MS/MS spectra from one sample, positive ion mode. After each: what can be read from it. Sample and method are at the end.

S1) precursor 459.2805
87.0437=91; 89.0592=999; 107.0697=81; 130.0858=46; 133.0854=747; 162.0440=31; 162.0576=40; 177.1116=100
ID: Tentatively decaethylene glycol, OCCOCCOCCOCCOCCOCCOCCOCCOCCOCCO (C20H42O11, [M+H]+). Likely class: Organooxygen compounds. Retention 200 s.
Candidates for C20H42O11 [M+H]+, with the chance of each: decaethylene glycol, OCCOCCOCCOCCOCCOCCOCCOCCOCCOCCO (69%); not listed (31%)
Annotated peaks: 177.1116: C8H17O4+; 133.0854: C6H13O3+; 107.0697: C4H11O3+; 89.0592: C4H9O2+; 87.0437: C4H7O2+

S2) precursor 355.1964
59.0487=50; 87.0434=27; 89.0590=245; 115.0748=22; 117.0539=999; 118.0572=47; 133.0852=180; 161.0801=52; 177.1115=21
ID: Tentatively COC(=O)COCCOCCOCCOCCOCCOCCO (C15H30O9, [M+H]+). Likely class: Carboxylic acids and derivatives. Retention 220 s.
Candidates for C15H30O9 [M+H]+, with the chance of each: COC(=O)COCCOCCOCCOCCOCCOCCO (62%); not listed (38%)
Annotated peaks: 161.0801: C7H13O4+; 133.0852: C6H13O3+; 117.0539: C5H9O3+; 89.0590: C4H9O2+; 59.0487: C3H7O+

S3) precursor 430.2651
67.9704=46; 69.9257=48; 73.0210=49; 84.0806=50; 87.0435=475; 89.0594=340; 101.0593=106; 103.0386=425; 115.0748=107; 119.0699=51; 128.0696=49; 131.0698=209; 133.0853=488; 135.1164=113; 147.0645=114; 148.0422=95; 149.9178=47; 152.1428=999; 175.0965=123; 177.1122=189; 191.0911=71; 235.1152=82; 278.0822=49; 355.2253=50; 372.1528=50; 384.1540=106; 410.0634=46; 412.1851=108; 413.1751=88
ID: Tentative composition C18H40NO10+. Retention 197 s.
Annotated peaks: 191.0911: C8H15O5+; 177.1122: C8H17O4+; 175.0965: C8H15O4+; 152.1428: C10H18N+; 147.0645: C6H11O4+; 135.1164: C10H15+; 133.0853: C6H13O3+; 131.0698: C6H11O3+; 119.0699: C5H11O3+; 115.0748: C6H11O2+; 103.0386: C4H7O3+; 101.0593: C5H9O2+; 89.0594: C4H9O2+; 87.0435: C4H7O2+

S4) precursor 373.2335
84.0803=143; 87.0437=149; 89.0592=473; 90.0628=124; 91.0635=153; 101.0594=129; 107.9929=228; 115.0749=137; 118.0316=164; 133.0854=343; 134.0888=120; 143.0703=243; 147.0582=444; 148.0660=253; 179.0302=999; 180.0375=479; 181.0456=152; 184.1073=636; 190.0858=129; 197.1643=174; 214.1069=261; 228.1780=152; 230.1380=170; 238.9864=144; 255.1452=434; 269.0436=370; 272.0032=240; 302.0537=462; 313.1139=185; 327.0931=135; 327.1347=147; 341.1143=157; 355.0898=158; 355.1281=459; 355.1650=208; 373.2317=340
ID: Small ions: 133.0854 C6H13O3+, 115.0749 C6H11O2+, 101.0594 C5H9O2+, 89.0592 C4H9O2+, 87.0437 C4H7O2+, 84.0803 C5H10N+. Possible markers: 133.0854 (polyethylene glycol unit), 89.0592 (polyethylene glycol unit). No confident formula. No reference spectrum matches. Retention 196 s.

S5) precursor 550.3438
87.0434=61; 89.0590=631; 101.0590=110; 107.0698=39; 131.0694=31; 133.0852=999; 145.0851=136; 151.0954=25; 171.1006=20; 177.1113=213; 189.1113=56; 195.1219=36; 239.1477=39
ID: Tentatively OCCOCCOCCOCC(COCCOCCO)(COCCOCCO)COCCOCCO or a related isomer (C23H48O13, [M+NH4]+). Retention 217 s.
Annotated peaks: 189.1113: C9H17O4+; 177.1113: C8H17O4+; 145.0851: C7H13O3+; 133.0852: C6H13O3+; 101.0590: C5H9O2+; 89.0590: C4H9O2+; 87.0434: C4H7O2+

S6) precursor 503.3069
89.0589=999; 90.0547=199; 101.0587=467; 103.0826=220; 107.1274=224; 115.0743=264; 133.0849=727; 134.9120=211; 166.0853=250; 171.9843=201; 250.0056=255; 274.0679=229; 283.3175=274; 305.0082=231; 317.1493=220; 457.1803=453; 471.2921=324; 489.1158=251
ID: Likely undecaethylene glycol, OCCOCCOCCOCCOCCOCCOCCOCCOCCOCCOCCO (C22H46O12, [M+H]+). Retention 212 s.

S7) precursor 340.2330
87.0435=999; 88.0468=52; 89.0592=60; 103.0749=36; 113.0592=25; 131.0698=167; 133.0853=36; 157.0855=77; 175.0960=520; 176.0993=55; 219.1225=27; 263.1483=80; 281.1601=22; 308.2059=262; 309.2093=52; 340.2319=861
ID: Tentative composition C15H34NO7+. A better scan would help confirm this. Retention 215 s.
Annotated peaks: 340.2319: precursor; 308.2059: C14H30NO6+ (loss of CH4O); 263.1483: C12H23O6+ (loss of C3H11NO); 175.0960: C8H15O4+; 157.0855: C8H13O3+; 131.0698: C6H11O3+; 89.0592: C4H9O2+; 87.0435: C4H7O2+

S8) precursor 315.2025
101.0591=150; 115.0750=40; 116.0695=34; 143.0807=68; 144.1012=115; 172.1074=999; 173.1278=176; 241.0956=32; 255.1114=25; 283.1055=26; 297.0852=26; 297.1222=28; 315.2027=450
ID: Small ions: 173.1278 C8H17N2O2+, 172.1074 C7H14N3O2+, 144.1012 C7H14NO2+, 143.0807 C6H11N2O2+, 101.0591 C5H9O2+. Formula candidates: C14H27N4O4+ (score 0.27, explains 70%). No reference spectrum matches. Retention 215 s.

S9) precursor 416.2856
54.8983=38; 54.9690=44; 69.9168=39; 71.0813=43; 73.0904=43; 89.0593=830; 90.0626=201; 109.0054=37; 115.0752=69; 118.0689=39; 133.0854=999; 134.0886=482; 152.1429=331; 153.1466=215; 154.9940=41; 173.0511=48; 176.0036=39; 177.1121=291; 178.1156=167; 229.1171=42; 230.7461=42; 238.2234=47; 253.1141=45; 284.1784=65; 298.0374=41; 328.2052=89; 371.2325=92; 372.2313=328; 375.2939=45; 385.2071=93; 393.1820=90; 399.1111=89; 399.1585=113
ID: Tentative composition C18H42NO9+. Likely class: Organooxygen compounds. Retention 194 s.
Annotated peaks: 177.1121: C8H17O4+; 152.1429: C10H18N+; 133.0854: C6H13O3+; 115.0752: C6H11O2+; 89.0593: C4H9O2+

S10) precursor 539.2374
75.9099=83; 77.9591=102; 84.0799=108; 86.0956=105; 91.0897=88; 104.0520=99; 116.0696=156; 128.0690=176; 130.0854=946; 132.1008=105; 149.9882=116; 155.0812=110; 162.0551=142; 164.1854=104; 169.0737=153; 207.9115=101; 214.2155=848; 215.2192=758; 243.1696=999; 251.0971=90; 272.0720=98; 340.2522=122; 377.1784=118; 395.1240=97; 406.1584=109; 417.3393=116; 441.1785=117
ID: Small ions: 155.0812 C7H11N2O2+, 130.0854 C6H12NO2+, 116.0696 C5H10NO2+, 86.0956 C5H12N+, 84.0799 C5H10N+. No confident formula. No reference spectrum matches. Retention 200 s.

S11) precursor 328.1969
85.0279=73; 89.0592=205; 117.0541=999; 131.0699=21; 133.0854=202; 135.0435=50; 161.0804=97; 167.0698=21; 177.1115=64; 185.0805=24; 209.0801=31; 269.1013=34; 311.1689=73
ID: Likely COC(=O)COCCOCCOCCOCCOCCO (C13H26O8, [M+NH4]+). Likely class: Carboxylic acids and derivatives. Retention 203 s.
Candidates for C13H26O8 [M+NH4]+, with the chance of each: COC(=O)COCCOCCOCCOCCOCCO (72%); not listed (28%)
Annotated peaks: 311.1689: C13H27O8+ (loss of NH3); 177.1115: C8H17O4+ (*CCOCCOCCOCCO); 161.0804: C7H13O4+; 135.0435: C8H7O2+; 133.0854: C6H13O3+ (*CCOCCOCCO); 117.0541: C5H9O3+; 89.0592: C4H9O2+ (*CCOCCO); 85.0279: C4H5O2+

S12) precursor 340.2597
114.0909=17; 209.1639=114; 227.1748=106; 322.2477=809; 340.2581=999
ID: Likely O=C1CCCCCNC(=O)CCCCCNC(=O)CCCCCN1 (C18H33N3O3, [M+H]+). Likely class: Lactams. Retention 201 s.
Candidates for C18H33N3O3 [M+H]+, with the chance of each: O=C1CCCCCNC(=O)CCCCCNC(=O)CCCCCN1 (75%); not listed (25%)
Annotated peaks: 340.2581: precursor; 322.2477: C18H32N3O2+ (loss of H2O); 227.1748: C12H23N2O2+; 209.1639: C12H21N2O+

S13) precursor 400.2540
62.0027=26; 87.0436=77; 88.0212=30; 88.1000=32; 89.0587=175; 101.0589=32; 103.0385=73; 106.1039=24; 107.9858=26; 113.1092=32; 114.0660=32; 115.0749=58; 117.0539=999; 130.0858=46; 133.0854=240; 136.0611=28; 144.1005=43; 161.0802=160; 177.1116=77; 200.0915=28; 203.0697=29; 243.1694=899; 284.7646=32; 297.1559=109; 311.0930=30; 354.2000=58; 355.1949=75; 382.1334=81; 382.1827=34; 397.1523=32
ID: Likely formula C17H34O9 ([M+NH4]+, ion C17H38NO9+). A better scan would help confirm this. Retention 222 s.
Candidates for C17H34O9 [M+NH4]+, with the chance of each: CCOCCOCCOCCOCCOCCOCCOCC(=O)OC (18%); CCOC(=O)CCOCCOCCOCCOCCOCCOCCO (13%); not listed (69%)
Annotated peaks: 355.1949: C15H31O9+ (loss of C2H7N); 177.1116: C8H17O4+; 161.0802: C7H13O4+; 133.0854: C6H13O3+; 117.0539: C5H9O3+; 115.0749: C6H11O2+; 103.0385: C4H7O3+; 89.0587: C4H9O2+; 87.0436: C4H7O2+

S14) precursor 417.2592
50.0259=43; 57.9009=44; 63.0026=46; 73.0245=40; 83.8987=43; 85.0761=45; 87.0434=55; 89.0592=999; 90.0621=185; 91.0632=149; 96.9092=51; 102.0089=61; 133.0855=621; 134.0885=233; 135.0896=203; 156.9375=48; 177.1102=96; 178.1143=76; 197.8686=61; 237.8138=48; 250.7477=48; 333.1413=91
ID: Small ions: 133.0855 C6H13O3+, 89.0592 C4H9O2+, 87.0434 C4H7O2+. Possible markers: 133.0855 (polyethylene glycol unit), 89.0592 (polyethylene glycol unit). No confident formula. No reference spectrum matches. Retention 207 s.

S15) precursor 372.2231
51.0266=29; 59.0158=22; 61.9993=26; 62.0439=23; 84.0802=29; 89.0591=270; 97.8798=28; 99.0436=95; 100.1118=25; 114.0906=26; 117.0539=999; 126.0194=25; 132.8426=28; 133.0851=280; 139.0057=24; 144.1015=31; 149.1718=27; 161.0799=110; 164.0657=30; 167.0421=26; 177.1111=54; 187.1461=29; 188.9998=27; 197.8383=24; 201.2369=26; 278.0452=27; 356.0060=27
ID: Likely COC(=O)COCCOCCOCCOCCOCCOCCO (C15H30O9, [M+NH4]+). Likely class: Carboxylic acids and derivatives. Retention 221 s.
Candidates for C15H30O9 [M+NH4]+, with the chance of each: COC(=O)COCCOCCOCCOCCOCCOCCO (70%); O=C(O)CCOCCOCCOCCOCCOCCOCCO (5%); not listed (25%)
Annotated peaks: 177.1111: C8H17O4+ (*CCOCCOCCOCCO); 161.0799: C7H13O4+; 133.0851: C6H13O3+ (*CCOCCOCCO); 117.0539: C5H9O3+; 99.0436: C5H7O2+; 89.0591: C4H9O2+ (*CCOCCO)

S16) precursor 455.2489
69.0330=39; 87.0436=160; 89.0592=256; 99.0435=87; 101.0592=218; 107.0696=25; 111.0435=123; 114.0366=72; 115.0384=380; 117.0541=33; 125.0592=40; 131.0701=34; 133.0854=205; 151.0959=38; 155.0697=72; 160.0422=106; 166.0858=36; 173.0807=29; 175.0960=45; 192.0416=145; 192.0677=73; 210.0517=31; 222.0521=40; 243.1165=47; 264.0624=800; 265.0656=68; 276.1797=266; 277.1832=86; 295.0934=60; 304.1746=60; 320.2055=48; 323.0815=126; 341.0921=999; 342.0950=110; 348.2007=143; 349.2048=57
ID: Likely formula C20H38O11 ([M+H]+, ion C20H39O11+). Retention 204 s.

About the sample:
Source given for the study: environmental samples
Acquired on: LTQ Orbitrap Elite
Preparation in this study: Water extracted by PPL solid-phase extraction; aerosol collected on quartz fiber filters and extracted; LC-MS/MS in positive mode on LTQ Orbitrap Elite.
Site: Tijuana River
Latitude and longitude as deposited: 32.55 N, 117.08 W
Setting: river water (Tijuana River)
Method: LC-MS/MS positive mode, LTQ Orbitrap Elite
Material: seawater or river water
Extract: PPL solid-phase extraction
Project: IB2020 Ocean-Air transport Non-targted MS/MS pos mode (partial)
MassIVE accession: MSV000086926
